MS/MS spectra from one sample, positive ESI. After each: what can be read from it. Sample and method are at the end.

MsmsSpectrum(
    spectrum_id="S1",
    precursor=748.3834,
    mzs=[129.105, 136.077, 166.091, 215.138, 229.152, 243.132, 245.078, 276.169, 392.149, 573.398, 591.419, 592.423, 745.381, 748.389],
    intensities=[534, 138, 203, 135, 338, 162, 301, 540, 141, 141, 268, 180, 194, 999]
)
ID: Unknown. Elutes at 206 s.

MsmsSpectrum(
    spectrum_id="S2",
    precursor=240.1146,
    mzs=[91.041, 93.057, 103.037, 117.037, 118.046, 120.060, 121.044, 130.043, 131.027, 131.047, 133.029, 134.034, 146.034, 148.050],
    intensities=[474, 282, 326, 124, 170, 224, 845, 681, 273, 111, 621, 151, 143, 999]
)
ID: By mass alone: 103.037 C4H7O3+. Ranked ion formulas (unconfirmed): C11H18N3OS+ (score 0.09, explains 85%). Elutes at 15 s.

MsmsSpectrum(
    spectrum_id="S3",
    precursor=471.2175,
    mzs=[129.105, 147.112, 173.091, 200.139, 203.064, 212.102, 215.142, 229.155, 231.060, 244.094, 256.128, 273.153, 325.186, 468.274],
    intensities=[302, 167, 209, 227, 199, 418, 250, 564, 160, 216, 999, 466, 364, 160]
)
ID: Precursor loses C12H20O10 to 147.112. Elutes at 176 s.

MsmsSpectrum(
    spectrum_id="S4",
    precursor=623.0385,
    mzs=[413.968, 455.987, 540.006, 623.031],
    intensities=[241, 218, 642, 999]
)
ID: Likely inorganic or metal-containing ion. This scan alone may not settle the call. Elutes at 4 s.

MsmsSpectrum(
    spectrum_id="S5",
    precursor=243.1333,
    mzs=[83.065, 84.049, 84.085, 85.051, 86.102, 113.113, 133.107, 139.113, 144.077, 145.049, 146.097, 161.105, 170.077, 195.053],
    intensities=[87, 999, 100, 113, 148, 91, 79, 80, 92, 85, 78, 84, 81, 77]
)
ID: Tentative composition C11H19N2O4+. This scan alone may not settle the call. Much of the strong signal is not assigned to this ion. Elutes at 185 s.

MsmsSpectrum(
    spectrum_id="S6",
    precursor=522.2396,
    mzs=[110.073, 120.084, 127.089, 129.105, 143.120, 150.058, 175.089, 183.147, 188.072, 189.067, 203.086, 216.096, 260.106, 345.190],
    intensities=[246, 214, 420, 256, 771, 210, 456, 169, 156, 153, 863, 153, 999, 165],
    label=["", "C5H14NS+", "", "", "", "C5H12NO2S+", "C7H15N2OS+", "", "", "", "", "C8H14N3O4+", "", ""]
)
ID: Tentative composition C21H40N5O6S2+. Elutes at 208 s.

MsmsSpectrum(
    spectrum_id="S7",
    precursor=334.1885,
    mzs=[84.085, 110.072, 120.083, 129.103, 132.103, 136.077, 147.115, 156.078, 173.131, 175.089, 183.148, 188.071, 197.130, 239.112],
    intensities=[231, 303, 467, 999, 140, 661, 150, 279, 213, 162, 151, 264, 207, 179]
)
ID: By mass alone: 129.103 C6H13N2O+. Elutes at 184 s.

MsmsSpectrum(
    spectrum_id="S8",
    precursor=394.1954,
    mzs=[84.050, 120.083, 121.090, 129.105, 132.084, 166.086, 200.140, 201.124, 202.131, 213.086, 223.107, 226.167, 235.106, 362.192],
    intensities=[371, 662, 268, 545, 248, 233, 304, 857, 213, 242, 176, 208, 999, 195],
    label=["", "", "", "", "", "C9H12NO2+", "C9H18N3O2+", "C9H17N2O3+", "", "C9H13N2O4+", "C11H15N2O3+", "", "C12H15N2O3+", ""]
)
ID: [M+H]+ of C19H27N3O6; a weak lead is Asp-Leu-Phe, CC(C)CC(NC(=O)C(N)CC(=O)O)C(=O)NC(Cc1ccccc1)C(=O)O or something close to it. This scan alone may not settle the call. Elutes at 214 s.

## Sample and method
Source: Homo sapiens
MS platform: maXis
Method: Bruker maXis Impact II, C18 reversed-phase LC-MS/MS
Extract: ethyl acetate and methanol
Material: sputum
Clinical group: cystic fibrosis
Project: Longitudinal CF Sputum Samples
Tags: Cystic Fibrosis
